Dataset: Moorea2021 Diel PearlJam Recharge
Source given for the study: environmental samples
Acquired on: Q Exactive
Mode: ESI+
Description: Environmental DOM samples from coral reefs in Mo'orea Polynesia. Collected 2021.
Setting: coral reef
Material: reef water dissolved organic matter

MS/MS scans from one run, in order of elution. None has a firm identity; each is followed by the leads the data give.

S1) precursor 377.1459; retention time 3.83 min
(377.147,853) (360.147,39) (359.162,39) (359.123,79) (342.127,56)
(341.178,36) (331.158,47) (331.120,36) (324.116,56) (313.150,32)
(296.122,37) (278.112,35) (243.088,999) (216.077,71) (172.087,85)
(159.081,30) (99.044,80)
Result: Main product ions: 243.088 C12H11N4O2+, 172.087 C10H10N3+. Tentatively Riboflavin, Cc1cc2nc3c(=O)[nH]c(=O)nc-3n(CC(O)C(O)C(O)CO)c2cc1C (C17H20N4O6, [M+H]+). Likely class: Pteridines and derivatives. Confidence 0.54.
Chance of each structure for C17H20N4O6 [M+H]+: Riboflavin, Cc1cc2nc3c(=O)[nH]c(=O)nc-3n(CC(O)C(O)C(O)CO)c2cc1C: 0.54 | Cc1ccc2c(nc3c(=O)[nH]c(=O)nc-3n2CC(O)C(O)C(O)CO)c1C: 0.05 | something else: 0.41

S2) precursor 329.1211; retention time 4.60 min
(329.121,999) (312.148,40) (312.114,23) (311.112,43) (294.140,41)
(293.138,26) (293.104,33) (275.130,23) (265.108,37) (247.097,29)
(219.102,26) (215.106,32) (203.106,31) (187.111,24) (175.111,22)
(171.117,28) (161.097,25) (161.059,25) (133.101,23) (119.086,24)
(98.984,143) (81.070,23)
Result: Likely formula C13H22O8 ([M+Na]+, ion C13H22NaO8+). This ion alone may not settle the call. Confidence 0.85.

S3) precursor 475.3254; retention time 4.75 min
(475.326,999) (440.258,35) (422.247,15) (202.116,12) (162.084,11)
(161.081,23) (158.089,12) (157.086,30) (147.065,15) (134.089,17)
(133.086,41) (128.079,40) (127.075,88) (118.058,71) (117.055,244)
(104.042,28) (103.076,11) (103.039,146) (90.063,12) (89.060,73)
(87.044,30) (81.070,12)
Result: Small ions: 157.086 C8H13O3+, 133.086 C6H13O3+, 127.075 C7H11O2+, 117.055 C5H9O3+, 103.039 C4H7O3+, 89.060 C4H9O2+, 87.044 C4H7O2+, 81.070 C6H9+. Often a marker: 133.086 (polyethylene glycol unit), 89.060 (polyethylene glycol unit); isomers are possible. Candidate ion formulas, none certain: C25H47O8+ (score 0.11, explains 64%).

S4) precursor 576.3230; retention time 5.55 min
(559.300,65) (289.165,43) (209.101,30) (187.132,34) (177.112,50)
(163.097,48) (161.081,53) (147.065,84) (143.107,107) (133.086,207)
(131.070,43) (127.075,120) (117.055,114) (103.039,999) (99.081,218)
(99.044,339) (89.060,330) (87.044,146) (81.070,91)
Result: Fragment formulas: 103.039 C4H7O3+, 99.081 C6H11O+, 99.044 C5H7O2+, 89.060 C4H9O2+. Likely formula C24H46O14 ([M+NH4]+, ion C24H50NO14+). Confidence 0.78.

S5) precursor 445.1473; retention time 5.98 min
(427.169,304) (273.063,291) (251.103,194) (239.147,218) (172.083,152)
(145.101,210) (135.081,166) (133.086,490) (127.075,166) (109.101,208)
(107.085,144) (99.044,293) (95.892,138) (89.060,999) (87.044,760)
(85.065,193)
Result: Small ions: 145.101 C11H13+, 133.086 C6H13O3+, 127.075 C7H11O2+, 109.101 C8H13+, 99.044 C5H7O2+, 89.060 C4H9O2+, 87.044 C4H7O2+, 85.065 C5H9O+. Often a marker: 133.086 (polyethylene glycol unit), 89.060 (polyethylene glycol unit); isomers are possible.

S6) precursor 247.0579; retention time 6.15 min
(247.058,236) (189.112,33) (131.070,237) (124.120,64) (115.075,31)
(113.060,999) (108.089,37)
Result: Candidate ion formulas, none certain: C6H16O8P+ (score 0.61, explains 62%); C11H12NaO5+ (score 0.09, explains 62%). If right, neutral C6H15O8P, [M+H]+. Under C6H16O8P+: fragment formulas: 131.070 C6H11O3+, 113.060 C6H9O2+.

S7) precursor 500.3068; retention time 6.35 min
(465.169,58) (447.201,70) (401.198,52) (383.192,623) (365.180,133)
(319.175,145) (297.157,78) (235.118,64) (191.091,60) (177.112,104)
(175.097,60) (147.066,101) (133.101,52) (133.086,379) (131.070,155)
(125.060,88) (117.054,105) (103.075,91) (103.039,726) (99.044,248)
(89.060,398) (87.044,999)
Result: Assigned ions: 383.192 C16H31O10+, 103.039 C4H7O3+, 87.044 C4H7O2+. Tentative composition C22H46NO11+. Confidence 0.79.

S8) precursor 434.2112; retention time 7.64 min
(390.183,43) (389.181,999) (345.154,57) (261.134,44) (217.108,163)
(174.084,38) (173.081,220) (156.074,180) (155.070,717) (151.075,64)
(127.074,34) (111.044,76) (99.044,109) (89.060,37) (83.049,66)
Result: Tentatively 1,4,7,14,17,20-hexaoxacyclohexacosane-8,13,21,26-tetrone, O=C1CCCCC(=O)OCCOCCOC(=O)CCCCC(=O)OCCOCCO1 (C20H32O10, [M+H]+). The selected precursor is its M+1 isotope peak. Confidence 0.54.

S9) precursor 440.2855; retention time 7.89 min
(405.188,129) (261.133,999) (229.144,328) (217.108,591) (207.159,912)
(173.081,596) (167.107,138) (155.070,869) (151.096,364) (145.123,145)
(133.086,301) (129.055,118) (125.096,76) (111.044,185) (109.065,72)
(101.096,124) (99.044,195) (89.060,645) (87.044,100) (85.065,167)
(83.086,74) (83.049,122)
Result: Fragments: 217.108 C10H17O5+, 207.159 C10H23O4+, 173.081 C8H13O4+, 155.070 C8H11O3+, 151.096 C6H15O4+, 89.060 C4H9O2+. Likely formula C20H38O9 ([M+NH4]+, ion C20H42NO9+). Confidence 0.74.
Chance of each structure for C20H38O9 [M+NH4]+: CCCCOCCOCCOCCOCCOCCOC(=O)CCCCC(=O)O: 0.45 | something else: 0.55

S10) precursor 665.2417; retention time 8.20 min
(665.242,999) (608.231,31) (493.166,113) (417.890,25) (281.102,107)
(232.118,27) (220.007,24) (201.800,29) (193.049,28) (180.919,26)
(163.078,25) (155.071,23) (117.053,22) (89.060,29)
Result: Small ions: 155.071 C8H11O3+, 89.060 C4H9O2+. Often a marker: 89.060 (polyethylene glycol unit); isomers are possible.

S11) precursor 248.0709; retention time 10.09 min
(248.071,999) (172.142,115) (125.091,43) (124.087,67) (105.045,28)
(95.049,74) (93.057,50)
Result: Small ions: 124.087 C6H10N3+, 105.045 C6H5N2+, 95.049 C6H7O+.

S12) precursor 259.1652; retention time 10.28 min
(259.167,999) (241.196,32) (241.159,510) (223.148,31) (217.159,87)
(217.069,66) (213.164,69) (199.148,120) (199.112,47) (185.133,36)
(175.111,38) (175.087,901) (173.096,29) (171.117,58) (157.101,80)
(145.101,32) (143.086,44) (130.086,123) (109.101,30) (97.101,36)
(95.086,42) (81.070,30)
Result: Small ions: 130.086 C6H12NO2+.

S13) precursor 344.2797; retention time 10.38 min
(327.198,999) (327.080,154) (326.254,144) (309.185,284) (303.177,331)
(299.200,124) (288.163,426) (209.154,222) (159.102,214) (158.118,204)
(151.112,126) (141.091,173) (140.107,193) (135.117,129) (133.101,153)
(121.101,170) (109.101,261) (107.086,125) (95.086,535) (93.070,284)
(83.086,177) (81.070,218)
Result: Ion formula C19H38NO4+; adduct and structure open. This scan alone may not settle the call. Confidence 0.97.

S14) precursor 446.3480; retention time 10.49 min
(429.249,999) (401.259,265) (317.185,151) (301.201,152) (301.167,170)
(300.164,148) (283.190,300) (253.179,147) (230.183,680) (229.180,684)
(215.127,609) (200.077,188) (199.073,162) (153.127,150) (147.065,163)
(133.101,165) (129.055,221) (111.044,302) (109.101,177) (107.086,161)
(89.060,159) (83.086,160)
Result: Peaks explained: 229.180 C13H25O3+, 215.127 C11H19O4+, 111.044 C6H7O2+. Likely formula C24H44O6 ([M+NH4]+, ion C24H48NO6+). Confidence 0.77.
